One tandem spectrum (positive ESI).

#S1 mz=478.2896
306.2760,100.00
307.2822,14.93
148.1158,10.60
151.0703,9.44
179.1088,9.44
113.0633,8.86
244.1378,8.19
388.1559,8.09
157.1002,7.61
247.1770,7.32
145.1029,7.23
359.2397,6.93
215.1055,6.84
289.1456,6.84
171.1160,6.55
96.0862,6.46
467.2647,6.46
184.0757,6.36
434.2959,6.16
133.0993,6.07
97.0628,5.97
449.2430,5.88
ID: Small ions: 171.1160 C13H15+, 157.1002 C12H13+. It comes off at 375 s.

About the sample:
Organisms in the study include: Homo sapiens, Bacteria
MS platform: Orbitrap Fusion
Preparation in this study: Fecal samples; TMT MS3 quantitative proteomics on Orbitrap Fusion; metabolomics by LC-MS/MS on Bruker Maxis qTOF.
Project: UC Severity Multiomics MSV000082094
